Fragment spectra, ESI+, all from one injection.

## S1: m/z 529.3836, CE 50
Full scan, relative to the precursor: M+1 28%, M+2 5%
Main peaks (above 15% of base peak):
84.081 [C5H10N+]	102.091 [C5H12NO+]	529.384 [C28H53N2O7+ precursor]
Other peaks (below 15%):
74.910	92.026	103.994	107.905	123.118	198.066	361.057
Call: C28H53N2O7+; most likely C28H52N2O7 as [M+H]+. No structure assigned. This scan alone may not settle the call. Elutes at 209 s.

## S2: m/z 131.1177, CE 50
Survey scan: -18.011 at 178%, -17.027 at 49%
Main peaks (above 15% of base peak):
88.076 [C4H10NO+ loss of C2H5N]	131.118 [C6H15N2O+ precursor]
Other peaks (below 15%):
70.066 [C4H8N+ loss of C2H7NO]
Call: C6H15N2O+; most likely C6H14N2O as [M+H]+. No structure assigned. Elutes at 206 s.
Possible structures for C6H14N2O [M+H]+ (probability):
1-Piperazineethanol, OCCN1CCNCC1: 13%
not listed: 87%

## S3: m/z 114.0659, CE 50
Main peaks (above 15% of base peak):
44.049 [C2H6N+ loss of C2H2N2O]	114.066 [C4H8N3O+ precursor]
Other peaks (below 15%):
43.989	68.050
Call: C4H8N3O+; most likely C4H7N3O as [M+H]+. No structure assigned. Elutes at 210 s.
Possible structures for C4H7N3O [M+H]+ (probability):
Creatinine, CN1CC(=O)NC1=N: 37%
not listed: 63%

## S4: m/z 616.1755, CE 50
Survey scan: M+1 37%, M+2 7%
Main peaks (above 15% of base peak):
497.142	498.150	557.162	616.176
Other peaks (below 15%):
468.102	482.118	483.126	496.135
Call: Formula candidates: C28H30N3O13+ (score 0.10, explains 98%). Elutes at 207 s.

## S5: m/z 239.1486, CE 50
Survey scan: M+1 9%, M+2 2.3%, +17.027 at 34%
Main peaks (above 15% of base peak):
89.060 [C4H9O2+]	118.974	143.144 [C9H19O+ loss of CH4O5]	161.876
Other peaks (below 15%):
127.933
Call: C10H23O6+; most likely C10H22O6 as [M+H]+. No structure assigned. Elutes at 208 s.
Possible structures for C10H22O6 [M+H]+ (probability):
pentaethylene glycol, OCCOCCOCCOCCOCCO: 48%
not listed: 52%

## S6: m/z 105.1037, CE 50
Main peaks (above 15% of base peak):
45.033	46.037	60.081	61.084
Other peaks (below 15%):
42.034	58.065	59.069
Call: By mass alone: 60.081 C3H10N+, 58.065 C3H8N+, 45.033 C2H5O+. The spectrum may be mixed. Elutes at 210 s.

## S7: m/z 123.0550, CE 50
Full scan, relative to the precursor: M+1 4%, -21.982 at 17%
Main peaks (above 15% of base peak):
80.049 [C5H6N+ loss of HNCO]	123.055 [C6H7N2O+ precursor]
Other peaks (below 15%):
108.132
Call: Likely Nicotinamide, NC(=O)c1cccnc1 (C6H6N2O, [M+H]+). Likely class: Pyridines and derivatives. This scan alone may not settle the call. Elutes at 210 s.
Possible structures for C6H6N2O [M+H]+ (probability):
Nicotinamide, NC(=O)c1cccnc1: 83%
Isonicotinamide, NC(=O)c1ccncc1: 7%
not listed: 10%

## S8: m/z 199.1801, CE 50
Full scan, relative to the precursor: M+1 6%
Main peaks (above 15% of base peak):
58.065 [C3H8N+]	74.096 [C4H12N+]	100.076 [C5H10NO+ loss of C6H13N]	144.007	181.225
Call: C11H23N2O+; most likely C11H22N2O as [M+H]+. No structure assigned. Elutes at 210 s.

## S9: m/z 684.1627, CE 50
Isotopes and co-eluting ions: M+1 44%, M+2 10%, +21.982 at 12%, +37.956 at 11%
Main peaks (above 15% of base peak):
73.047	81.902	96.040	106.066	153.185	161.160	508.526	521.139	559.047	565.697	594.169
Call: Likely siloxane background ion. This scan alone may not settle the call. Elutes at 207 s.

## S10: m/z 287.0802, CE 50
Main peaks (above 15% of base peak):
81.070 [C6H9+]	97.005 [CH6O3P+]	102.092	177.067 [C7H14O3P+]	180.081	181.090
Call: C9H21O6P2+; most likely C9H20O6P2 as [M+H]+. No structure assigned. The spectrum may be mixed. Elutes at 210 s.
Possible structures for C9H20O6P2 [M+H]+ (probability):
CCC1(COP(C)(=O)OC)COP(C)(=O)OC1: 39%
not listed: 61%

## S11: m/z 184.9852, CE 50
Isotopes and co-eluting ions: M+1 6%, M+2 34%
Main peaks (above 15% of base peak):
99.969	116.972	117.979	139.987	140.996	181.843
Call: Likely inorganic or metal-containing ion. Elutes at 210 s.

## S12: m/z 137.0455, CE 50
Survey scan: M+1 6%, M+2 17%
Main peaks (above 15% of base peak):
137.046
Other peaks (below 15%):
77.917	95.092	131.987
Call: Ion formula probably C5H5N4O+. Elutes at 208 s.

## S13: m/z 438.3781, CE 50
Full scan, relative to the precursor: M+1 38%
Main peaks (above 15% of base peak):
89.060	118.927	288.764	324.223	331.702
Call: Ion formula probably C23H52NO6+. This scan alone may not settle the call. Some main peaks are unassigned, so the spectrum may be mixed. Elutes at 210 s.

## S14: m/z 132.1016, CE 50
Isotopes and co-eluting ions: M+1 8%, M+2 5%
Main peaks (above 15% of base peak):
86.096 [C5H12N+ loss of CH2O2]
Other peaks (below 15%):
44.049 [C2H6N+ loss of C4H8O2]	69.070 [C5H9+ loss of CH5NO2]	88.076 [C4H10NO+ loss of C2H4O]
Call: Likely Leucine, CC(C)CC(N)C(=O)O or a close isomer (C6H13NO2, [M+H]+). Likely class: Carboxylic acids and derivatives. Elutes at 209 s.
Possible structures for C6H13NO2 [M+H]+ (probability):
Leucine, CC(C)CC(N)C(=O)O: 82%
not listed: 18%

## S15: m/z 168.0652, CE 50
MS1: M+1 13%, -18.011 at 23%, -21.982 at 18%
Main peaks (above 15% of base peak):
122.060 [C7H8NO+ loss of CH2O2]	150.055 [C8H8NO2+ loss of H2O]	168.065 [C8H10NO3+ precursor]
Other peaks (below 15%):
50.043
Call: C8H10NO3+; most likely C8H9NO3 as [M+H]+. No structure assigned. Elutes at 206 s.
Possible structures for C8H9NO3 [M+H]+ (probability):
Pyridoxal, Cc1ncc(CO)c(C=O)c1O: 43%
4-Methyl-3-hydroxyanthranilic acid, Cc1ccc(C(=O)O)c(N)c1O: 4%
3-ethenyl-1-(2-hydroxyethyl)pyrrole-2,5-dione, C=CC1=CC(=O)N(CCO)C1=O: 3%
not listed: 50%

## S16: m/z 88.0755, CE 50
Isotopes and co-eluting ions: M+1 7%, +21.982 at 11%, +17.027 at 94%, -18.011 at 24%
Main peaks (above 15% of base peak):
70.065 [C4H8N+ loss of H2O]	88.076 [C4H10NO+ precursor]
Other peaks (below 15%):
43.018 [C2H3O+ loss of C2H7N]
Call: C4H10NO+; most likely C4H9NO as [M+H]+. No structure assigned. Elutes at 209 s.
Possible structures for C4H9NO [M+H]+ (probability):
Dimethylacetamide, CC(=O)N(C)C: 12%
3-aminobutan-2-one, CC(=O)C(C)N: 7%
pyrrolidin-3-ol, OC1CCNC1: 4%
2-(1-Aziridinyl)ethanol, OCCN1CC1: 3%
not listed: 74%

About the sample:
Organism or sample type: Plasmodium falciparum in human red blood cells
Instrument: Thermo Orbitrap Exploris 240
Sample: treatment: vehicle (DMSO); time: 8 h; material: red blood cells; health: infected; strain: PfD7-GFP; chromatography: HILIC; Atlantis Premier BEH Z-HILIC (100 x 2.1mm, 1.7um)
Data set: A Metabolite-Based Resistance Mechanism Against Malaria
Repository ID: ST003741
